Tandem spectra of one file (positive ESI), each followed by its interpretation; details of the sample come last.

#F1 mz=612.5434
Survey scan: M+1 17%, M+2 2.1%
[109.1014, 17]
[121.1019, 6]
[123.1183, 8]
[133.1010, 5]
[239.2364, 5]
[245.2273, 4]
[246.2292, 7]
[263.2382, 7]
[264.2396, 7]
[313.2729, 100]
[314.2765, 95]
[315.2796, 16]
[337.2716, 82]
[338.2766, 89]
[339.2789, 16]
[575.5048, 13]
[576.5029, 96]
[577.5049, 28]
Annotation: The ion is C37H72NO5+. Class: Glycerolipids. The selected precursor is its M+2 isotope peak. Observed at 5.3 min. Energy setting: 20.

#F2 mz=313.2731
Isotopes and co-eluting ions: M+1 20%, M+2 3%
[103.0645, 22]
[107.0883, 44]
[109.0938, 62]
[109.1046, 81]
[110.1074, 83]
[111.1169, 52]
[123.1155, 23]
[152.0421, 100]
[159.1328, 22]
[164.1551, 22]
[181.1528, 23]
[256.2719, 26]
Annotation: The ion is C19H37O3+. May be an in-source fragment. Some main peaks are unassigned, so the spectrum may be mixed. Observed at 5.3 min. Energy setting: 20.

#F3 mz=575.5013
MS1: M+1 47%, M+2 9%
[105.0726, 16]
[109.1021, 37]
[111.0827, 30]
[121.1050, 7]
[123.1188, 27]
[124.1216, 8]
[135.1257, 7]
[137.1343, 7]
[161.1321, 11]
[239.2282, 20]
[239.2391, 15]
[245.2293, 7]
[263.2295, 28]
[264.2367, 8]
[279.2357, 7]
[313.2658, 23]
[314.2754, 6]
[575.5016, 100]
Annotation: Tentative composition C37H67O4+. Observed at 5.3 min. Energy setting: 20.

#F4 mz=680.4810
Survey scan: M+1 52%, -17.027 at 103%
[383.1344, 11]
[439.2026, 64] (C26H32O4P+)
[440.2073, 15]
[440.2254, 7]
[495.2665, 100] (C30H40O4P+)
[496.2626, 19] (C29H39NO4P+)
[497.2814, 7] (C30H42O4P+)
[551.3179, 34]
[551.3339, 77]
[552.2993, 8]
[552.3334, 34] (C34H49O4P+•)
[607.3941, 50] (C38H56O4P+)
[608.3915, 40]
[663.4050, 13]
[663.4421, 55]
[664.4360, 19]
[664.4634, 27] (C42H65O4P+•)
[665.4789, 8]
Annotation: Likely Tris(2,4-di-tert-butylphenyl)phosphate, CC(C)(C)c1ccc(OP(=O)(Oc2ccc(C(C)(C)C)cc2C(C)(C)C)Oc2ccc(C(C)(C)C)cc2C(C)(C)C)c(C(C)(C)C)c1 (C42H63O4P, [M+NH4]+). Observed at 5.3 min. Energy setting: 20.
Ranked candidates for C42H63O4P [M+NH4]+: Tris(2,4-di-tert-butylphenyl)phosphate, CC(C)(C)c1ccc(OP(=O)(Oc2ccc(C(C)(C)C)cc2C(C)(C)C)Oc2ccc(C(C)(C)C)cc2C(C)(C)C)c(C(C)(C)C)c1 0.70; other 0.30

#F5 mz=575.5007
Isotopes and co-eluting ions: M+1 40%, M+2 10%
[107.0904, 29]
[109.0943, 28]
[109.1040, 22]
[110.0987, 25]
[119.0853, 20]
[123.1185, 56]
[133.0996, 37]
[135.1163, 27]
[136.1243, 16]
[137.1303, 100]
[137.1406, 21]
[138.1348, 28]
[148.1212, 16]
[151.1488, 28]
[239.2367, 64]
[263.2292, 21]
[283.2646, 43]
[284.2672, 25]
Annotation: Tentative composition C37H67O4+. Observed at 5.3 min. Energy setting: 20.

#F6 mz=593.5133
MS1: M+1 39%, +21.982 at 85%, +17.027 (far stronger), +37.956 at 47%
[123.1157, 15] (C9H15+)
[135.1173, 6] (C10H15+)
[137.1357, 8]
[149.1319, 5] (C11H17+)
[161.1288, 5]
[163.1418, 7]
[221.2292, 12]
[257.2484, 5] (C16H33O2+)
[313.2735, 58] (C19H37O3+)
[314.2726, 8]
[315.2992, 5]
[337.2665, 14]
[337.2794, 24]
[338.2809, 25]
[575.5048, 100] (C37H67O4+)
[575.5676, 3]
[576.4905, 4]
[576.5122, 4]
Annotation: Tentative composition C37H69O5+. Observed at 5.3 min. Energy setting: 20.

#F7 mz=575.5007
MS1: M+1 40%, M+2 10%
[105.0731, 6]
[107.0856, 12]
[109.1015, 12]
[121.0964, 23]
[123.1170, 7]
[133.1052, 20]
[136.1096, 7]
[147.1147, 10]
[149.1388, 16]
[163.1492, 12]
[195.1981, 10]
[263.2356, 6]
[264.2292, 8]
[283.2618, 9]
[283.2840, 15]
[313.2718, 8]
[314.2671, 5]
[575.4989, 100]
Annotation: Tentative composition C37H67O4+. Observed at 5.3 min. Energy setting: 20.

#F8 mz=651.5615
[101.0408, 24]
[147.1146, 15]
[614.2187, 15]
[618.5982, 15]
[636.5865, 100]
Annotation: Tentative composition C39H75N2O5+. This ion alone may not settle the call. Some main peaks are unassigned, so the spectrum may be mixed. Observed at 5.3 min. Energy setting: 20.

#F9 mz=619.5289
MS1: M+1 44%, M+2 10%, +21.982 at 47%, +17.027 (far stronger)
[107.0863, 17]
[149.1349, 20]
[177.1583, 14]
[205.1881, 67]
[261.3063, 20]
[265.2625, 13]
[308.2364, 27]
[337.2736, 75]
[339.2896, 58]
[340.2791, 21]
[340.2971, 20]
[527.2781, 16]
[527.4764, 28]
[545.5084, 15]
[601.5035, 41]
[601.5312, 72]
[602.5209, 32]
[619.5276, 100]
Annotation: Tentative composition C39H71O5+. Observed at 5.3 min. Energy setting: 20.

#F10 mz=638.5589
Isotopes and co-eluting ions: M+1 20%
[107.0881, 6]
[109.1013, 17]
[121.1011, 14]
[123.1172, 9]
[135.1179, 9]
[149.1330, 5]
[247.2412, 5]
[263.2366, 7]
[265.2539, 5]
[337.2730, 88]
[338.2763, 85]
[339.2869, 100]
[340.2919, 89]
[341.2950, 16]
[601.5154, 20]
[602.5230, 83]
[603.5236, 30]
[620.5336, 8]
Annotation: Tentative composition C39H74NO5+. The selected precursor is its M+2 isotope peak. Observed at 5.3 min. Energy setting: 20.

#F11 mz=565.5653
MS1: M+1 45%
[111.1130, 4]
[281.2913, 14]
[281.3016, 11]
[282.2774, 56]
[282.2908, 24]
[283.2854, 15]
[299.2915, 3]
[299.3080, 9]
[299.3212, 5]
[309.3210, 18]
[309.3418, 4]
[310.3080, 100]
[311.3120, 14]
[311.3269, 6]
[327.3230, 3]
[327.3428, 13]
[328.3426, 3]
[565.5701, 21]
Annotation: The ion is C36H73N2O2+. This scan alone may not settle the call. Observed at 5.3 min. Energy setting: 20.

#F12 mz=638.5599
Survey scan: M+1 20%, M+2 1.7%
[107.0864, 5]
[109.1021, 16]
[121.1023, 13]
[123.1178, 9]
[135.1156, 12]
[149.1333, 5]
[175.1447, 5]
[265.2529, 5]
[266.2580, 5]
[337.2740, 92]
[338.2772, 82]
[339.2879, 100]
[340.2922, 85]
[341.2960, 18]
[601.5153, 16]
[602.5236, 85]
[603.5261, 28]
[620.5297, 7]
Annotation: The ion is C39H74NO5+. The selected precursor is its M+2 isotope peak. Observed at 5.4 min. Energy setting: 20.

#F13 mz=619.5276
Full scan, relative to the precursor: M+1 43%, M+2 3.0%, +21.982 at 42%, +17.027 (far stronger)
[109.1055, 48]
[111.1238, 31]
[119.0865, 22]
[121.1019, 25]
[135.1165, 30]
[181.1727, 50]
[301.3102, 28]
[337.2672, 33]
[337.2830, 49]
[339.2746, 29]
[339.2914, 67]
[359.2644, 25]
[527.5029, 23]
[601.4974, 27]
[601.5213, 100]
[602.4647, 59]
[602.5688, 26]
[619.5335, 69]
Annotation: Tentative composition C39H71O5+. Observed at 5.4 min. Energy setting: 20.

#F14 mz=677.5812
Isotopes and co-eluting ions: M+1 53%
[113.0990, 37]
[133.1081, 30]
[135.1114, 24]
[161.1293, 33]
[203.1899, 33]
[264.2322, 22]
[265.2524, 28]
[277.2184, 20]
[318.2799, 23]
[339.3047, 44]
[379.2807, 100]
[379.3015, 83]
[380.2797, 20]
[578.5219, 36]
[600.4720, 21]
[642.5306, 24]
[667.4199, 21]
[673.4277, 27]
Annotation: The ion is C41H77N2O5+. This ion alone may not settle the call. Observed at 5.4 min. Energy setting: 20.

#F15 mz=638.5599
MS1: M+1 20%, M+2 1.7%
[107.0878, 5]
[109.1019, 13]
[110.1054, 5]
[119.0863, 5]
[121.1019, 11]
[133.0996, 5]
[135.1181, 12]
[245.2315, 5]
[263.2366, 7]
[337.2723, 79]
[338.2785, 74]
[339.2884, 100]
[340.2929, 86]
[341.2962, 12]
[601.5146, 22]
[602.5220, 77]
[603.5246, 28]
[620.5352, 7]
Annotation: The ion is C39H74NO5+. The selected precursor is its M+2 isotope peak. Observed at 5.4 min. Energy setting: 20.

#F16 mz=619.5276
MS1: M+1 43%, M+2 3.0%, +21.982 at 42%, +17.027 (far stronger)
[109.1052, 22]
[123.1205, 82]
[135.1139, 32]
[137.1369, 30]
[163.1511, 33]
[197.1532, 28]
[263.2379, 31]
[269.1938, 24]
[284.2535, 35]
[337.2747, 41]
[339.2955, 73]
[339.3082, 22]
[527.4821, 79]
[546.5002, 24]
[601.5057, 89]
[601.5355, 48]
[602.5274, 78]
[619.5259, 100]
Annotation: Tentative composition C39H71O5+. Some main peaks are unassigned, so the spectrum may be mixed. Observed at 5.4 min. Energy setting: 20.

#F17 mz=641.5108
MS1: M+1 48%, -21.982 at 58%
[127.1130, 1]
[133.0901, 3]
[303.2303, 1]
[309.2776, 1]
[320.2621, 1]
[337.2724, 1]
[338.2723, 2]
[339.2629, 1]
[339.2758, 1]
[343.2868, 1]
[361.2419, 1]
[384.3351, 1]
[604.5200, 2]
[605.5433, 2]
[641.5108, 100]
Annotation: Tentative composition C39H70NaO5+. This scan alone may not settle the call. Observed at 5.4 min. Energy setting: 20.

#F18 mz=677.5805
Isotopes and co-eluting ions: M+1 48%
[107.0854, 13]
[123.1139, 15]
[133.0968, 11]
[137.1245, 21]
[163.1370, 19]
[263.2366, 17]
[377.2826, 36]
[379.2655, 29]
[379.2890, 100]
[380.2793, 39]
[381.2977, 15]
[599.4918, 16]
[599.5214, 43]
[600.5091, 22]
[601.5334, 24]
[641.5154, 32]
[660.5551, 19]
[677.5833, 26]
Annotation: The ion is C41H77N2O5+. This ion alone may not settle the call. Observed at 5.4 min. Energy setting: 20.

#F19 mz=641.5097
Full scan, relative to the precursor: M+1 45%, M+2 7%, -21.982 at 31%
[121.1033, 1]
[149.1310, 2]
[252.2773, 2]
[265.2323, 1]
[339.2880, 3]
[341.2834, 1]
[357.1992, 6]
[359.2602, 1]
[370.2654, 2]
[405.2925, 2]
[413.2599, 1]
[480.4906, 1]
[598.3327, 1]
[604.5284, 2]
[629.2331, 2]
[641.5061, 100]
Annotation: Tentative composition C39H70NaO5+. This scan alone may not settle the call. Observed at 5.4 min. Energy setting: 20.

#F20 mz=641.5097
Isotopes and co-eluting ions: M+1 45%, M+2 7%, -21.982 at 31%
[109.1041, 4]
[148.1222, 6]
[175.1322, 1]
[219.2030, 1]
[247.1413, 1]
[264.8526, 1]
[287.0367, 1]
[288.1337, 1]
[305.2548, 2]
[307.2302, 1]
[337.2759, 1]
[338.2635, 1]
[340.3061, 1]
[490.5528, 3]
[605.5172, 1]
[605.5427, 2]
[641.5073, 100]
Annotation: Tentative composition C39H70NaO5+. This scan alone may not settle the call. Observed at 5.4 min. Energy setting: 20.

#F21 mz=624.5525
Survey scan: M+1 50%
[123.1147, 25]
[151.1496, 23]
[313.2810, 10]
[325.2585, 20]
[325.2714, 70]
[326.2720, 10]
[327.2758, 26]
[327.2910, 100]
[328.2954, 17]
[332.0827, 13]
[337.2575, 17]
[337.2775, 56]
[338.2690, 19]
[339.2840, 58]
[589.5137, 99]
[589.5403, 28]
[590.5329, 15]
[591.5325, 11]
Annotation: The ion is C38H74NO5+. Observed at 5.5 min. Energy setting: 20.

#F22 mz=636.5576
[109.1022, 16] (C8H13+)
[111.1161, 17] (C8H15+)
[121.1030, 20]
[123.1205, 9]
[135.1223, 6]
[261.2097, 27] (C17H27NO+•)
[261.2350, 10]
[265.2532, 11] (C18H33O+)
[335.2553, 25]
[337.2711, 21]
[339.2876, 40] (C21H39O3+)
[341.3139, 21]
[342.3169, 7]
[601.5190, 100] (C39H69O4+)
[601.5662, 9]
[602.5311, 56] (C39H70O4+•)
[602.5555, 12]
[603.5061, 7]
Annotation: Tentative composition C39H74NO5+. Observed at 5.5 min. Energy setting: 20.

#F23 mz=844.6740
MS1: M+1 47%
[124.1217, 14]
[197.0710, 9]
[197.0833, 37] (C13H11NO+•)
[201.1564, 8]
[213.1125, 13] (C11H17O4+)
[262.2494, 11]
[280.2713, 7]
[346.2021, 16] (C20H28NO4+)
[526.0804, 14]
[646.6314, 7] (C46H80N+)
[659.5927, 19] (C43H79O4+)
[664.6241, 100] (C42H82NO4+)
[665.6311, 23]
[665.6542, 9]
[682.6313, 85]
[683.6469, 93] (C43H88O3P+)
[684.6362, 18]
[684.6879, 10] (C43H90NO4+)
Annotation: Tentative composition C48H95NO8P+. The call may need more than this one scan. Observed at 5.5 min. Energy setting: 20.

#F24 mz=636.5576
[107.0859, 16] (C8H11+)
[109.1045, 34]
[133.1071, 28]
[163.1554, 20]
[171.1143, 17]
[261.2267, 21]
[335.2416, 16]
[335.2726, 37] (C25H35+)
[336.2644, 18] (C21H36O3+•)
[337.2780, 97] (C24H35N+•)
[338.2700, 18] (C20H36NO3+)
[339.2852, 73]
[341.3143, 72]
[342.3119, 19]
[601.5179, 100] (C39H69O4+)
[601.5399, 48] (C39H71NO3+•)
[602.5273, 65] (C39H70O4+•)
[603.5150, 22]
Annotation: Tentative composition C39H74NO5+. Class: Glycerolipids. Observed at 5.5 min. Energy setting: 20.

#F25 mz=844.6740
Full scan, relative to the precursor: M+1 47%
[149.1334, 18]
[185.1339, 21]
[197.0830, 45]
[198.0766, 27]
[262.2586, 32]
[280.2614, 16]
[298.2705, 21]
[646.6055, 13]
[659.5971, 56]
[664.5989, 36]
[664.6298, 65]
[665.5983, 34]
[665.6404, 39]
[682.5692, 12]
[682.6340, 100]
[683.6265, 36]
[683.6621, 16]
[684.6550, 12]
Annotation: Fragments with one fitting formula: 149.1334 C11H17+. Observed at 5.5 min. Energy setting: 20.

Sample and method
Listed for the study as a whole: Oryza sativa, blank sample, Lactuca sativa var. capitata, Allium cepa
Acquired on: Waters Xevo G2 Q-Tof
Sample metadata: organism: Cucurbita maxima; tissue: seed
Title: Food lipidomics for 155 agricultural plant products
